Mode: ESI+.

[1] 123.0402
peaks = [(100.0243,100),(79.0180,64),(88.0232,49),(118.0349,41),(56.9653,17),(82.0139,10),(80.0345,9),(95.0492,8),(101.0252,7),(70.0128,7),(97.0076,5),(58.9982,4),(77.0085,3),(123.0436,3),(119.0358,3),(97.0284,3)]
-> Likely magnesium adduct ion: MgC4H7N2O+. This scan alone may not settle the call. RT 0.2 min.

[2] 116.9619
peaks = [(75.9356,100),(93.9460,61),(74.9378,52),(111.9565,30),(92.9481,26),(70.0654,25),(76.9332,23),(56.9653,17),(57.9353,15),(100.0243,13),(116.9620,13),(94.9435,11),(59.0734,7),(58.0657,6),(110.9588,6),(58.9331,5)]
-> Likely inorganic or metal-containing ion. RT 0.2 min.

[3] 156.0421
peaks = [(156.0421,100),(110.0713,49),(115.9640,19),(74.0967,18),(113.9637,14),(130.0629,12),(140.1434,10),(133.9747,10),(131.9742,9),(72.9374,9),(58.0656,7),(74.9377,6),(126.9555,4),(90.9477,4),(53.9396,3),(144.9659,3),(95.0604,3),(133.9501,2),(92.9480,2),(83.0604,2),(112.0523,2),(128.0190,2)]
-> Precursor loses H3PO4 to 58.0656. Best ion formula, uncertain: C3H11NO4P+. This spectrum alone may not be enough to confirm it. Much of the strong signal is not assigned to this ion. RT 0.2 min.

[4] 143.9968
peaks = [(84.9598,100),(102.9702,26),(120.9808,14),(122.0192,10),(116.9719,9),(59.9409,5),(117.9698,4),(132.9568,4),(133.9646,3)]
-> Likely inorganic or metal-containing ion. RT 0.2 min.

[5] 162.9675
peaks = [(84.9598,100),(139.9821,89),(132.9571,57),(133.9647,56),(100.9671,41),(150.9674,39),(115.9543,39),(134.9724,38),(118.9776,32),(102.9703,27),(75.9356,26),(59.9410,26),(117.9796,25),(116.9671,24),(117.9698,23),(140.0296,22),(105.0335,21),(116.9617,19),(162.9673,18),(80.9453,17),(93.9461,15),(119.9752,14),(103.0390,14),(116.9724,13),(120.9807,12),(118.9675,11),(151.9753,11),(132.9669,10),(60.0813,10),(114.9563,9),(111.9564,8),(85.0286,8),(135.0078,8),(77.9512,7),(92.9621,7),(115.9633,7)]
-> Likely inorganic or metal-containing ion. RT 0.2 min.

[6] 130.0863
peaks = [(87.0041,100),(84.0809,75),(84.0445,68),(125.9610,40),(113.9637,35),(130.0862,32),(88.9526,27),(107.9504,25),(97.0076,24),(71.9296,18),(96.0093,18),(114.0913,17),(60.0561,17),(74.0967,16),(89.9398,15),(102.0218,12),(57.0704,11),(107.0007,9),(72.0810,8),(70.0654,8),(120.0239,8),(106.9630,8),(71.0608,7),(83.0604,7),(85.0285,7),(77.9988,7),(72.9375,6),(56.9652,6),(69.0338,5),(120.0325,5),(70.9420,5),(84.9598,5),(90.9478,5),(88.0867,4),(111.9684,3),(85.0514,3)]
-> Precursor loses CH2O2 to 84.0809, C2H6O to 84.0445. Likely formula C6H11NO2 ([M+H]+, ion C6H12NO2+). RT 0.3 min.

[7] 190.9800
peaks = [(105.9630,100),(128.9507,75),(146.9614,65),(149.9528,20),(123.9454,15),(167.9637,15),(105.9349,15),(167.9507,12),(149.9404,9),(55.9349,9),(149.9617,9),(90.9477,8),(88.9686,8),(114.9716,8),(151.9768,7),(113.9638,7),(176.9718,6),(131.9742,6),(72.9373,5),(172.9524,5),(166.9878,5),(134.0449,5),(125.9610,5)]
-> Likely inorganic or metal-containing ion. RT 0.3 min.

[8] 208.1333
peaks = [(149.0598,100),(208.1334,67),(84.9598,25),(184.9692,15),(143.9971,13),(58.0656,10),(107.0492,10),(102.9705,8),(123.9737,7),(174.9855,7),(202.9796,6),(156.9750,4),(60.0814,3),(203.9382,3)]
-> Precursor loses C3H9N to 149.0598. Composition C12H18NO2+; not identified further. This scan alone may not settle the call. RT 0.3 min.

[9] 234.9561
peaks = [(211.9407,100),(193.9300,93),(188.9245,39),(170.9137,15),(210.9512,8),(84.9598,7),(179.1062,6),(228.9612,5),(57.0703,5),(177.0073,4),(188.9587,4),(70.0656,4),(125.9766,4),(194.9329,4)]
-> Likely inorganic or metal-containing ion. RT 0.3 min.

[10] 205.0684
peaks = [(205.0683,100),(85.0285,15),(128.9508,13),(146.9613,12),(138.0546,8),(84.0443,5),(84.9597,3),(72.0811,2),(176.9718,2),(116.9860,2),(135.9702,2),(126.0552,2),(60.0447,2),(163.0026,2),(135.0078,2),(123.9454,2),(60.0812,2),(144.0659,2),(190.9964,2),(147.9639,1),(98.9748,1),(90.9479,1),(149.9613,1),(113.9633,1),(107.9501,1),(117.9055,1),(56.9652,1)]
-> Best ion formula, uncertain: C6H14NaO6+. This scan alone may not settle the call. RT 0.3 min.

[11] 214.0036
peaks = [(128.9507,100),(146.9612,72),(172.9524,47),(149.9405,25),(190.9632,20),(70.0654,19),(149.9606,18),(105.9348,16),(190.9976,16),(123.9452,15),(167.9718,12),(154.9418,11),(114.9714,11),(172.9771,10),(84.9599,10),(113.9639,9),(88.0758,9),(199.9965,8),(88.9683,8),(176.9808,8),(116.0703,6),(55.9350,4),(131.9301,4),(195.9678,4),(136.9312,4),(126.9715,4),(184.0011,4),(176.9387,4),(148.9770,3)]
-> Likely inorganic or metal-containing ion. RT 0.3 min.

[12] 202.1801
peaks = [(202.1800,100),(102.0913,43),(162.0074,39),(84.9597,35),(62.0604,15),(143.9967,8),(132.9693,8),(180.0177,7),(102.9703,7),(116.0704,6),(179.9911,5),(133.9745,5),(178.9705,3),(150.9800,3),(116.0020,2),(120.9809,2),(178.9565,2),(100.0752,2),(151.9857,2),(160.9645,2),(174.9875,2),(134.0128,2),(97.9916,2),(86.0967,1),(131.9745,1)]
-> Tentatively 4-Hydroxy-1-(2-hydroxyethyl)-2,2,6,6-tetramethylpiperidine, CC1(C)CC(O)CC(C)(C)N1CCO (C11H23NO2, [M+H]+). RT 0.3 min.

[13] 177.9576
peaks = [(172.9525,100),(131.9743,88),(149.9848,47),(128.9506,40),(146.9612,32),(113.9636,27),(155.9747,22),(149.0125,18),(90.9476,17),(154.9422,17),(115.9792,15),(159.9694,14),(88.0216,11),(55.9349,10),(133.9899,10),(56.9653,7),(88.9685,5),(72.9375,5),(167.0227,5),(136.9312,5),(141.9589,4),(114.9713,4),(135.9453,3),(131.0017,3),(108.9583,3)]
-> Likely inorganic or metal-containing ion. RT 0.3 min.

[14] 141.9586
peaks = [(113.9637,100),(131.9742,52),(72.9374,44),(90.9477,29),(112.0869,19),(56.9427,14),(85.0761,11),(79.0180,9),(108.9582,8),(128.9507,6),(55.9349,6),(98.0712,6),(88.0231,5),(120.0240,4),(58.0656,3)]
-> Likely inorganic or metal-containing ion. RT 0.3 min.

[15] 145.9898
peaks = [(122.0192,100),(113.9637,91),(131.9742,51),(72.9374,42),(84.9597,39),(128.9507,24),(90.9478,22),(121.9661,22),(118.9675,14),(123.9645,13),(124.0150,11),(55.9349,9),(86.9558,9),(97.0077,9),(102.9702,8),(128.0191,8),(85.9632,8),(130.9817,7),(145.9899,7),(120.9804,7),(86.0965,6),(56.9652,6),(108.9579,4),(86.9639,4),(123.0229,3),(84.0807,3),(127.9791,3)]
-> Likely inorganic or metal-containing ion. RT 0.3 min.

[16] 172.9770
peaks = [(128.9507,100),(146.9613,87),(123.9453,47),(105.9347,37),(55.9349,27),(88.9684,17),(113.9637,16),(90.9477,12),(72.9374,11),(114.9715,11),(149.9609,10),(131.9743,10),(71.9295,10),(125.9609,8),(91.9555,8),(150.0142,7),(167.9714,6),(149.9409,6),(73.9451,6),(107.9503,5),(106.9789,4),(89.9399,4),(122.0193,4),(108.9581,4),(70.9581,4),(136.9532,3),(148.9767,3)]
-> Likely inorganic or metal-containing ion. RT 0.3 min.

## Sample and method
Mass spectrometer: Q Exactive
Method: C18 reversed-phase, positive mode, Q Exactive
Run type: blank
Study: SEED - - part 1 Jan 2018
Accession: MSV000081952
